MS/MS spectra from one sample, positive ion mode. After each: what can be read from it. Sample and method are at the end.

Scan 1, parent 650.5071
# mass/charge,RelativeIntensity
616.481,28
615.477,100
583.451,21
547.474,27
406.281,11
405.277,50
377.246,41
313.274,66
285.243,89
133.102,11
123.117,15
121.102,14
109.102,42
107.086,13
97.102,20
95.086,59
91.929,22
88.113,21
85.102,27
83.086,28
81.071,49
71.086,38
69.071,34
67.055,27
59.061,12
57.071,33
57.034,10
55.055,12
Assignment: Candidate ion formulas, none certain: C35H73NO7P+ (score 0.08, explains 92%). Precursor loses H2O + NH3 to 615.477. Low-mass fragments fit 109.102 C8H13+, 95.086 C7H11+, 85.102 C6H13+, 83.086 C6H11+, 81.071 C6H9+, 71.086 C5H11+, 69.071 C5H9+, 57.071 C4H9+. It comes off at 12.7 min.

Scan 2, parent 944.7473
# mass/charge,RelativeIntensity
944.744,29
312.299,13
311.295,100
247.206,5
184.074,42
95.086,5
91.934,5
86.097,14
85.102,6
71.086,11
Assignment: Low-mass fragments fit 86.097 C5H12N+, 85.102 C6H13+, 71.086 C5H11+. It comes off at 12.7 min.

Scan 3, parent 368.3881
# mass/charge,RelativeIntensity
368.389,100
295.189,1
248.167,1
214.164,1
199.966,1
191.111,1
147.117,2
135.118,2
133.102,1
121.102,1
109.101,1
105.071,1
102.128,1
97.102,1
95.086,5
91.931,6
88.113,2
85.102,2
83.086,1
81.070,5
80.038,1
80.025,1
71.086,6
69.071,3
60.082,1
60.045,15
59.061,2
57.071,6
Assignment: Fragments: 71.086 C5H11+, 60.045 C2H6NO+. Ion formula probably C24H50NO+. It comes off at 12.7 min.
Possible structures for C24H49NO [M+H]+ (probability): N-docosylacetamide, CCCCCCCCCCCCCCCCCCCCCCNC(C)=O (0.41) | not listed (0.59)

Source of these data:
Sample origin: Homo sapiens
Mass spectrometer: Q-Exactive
Study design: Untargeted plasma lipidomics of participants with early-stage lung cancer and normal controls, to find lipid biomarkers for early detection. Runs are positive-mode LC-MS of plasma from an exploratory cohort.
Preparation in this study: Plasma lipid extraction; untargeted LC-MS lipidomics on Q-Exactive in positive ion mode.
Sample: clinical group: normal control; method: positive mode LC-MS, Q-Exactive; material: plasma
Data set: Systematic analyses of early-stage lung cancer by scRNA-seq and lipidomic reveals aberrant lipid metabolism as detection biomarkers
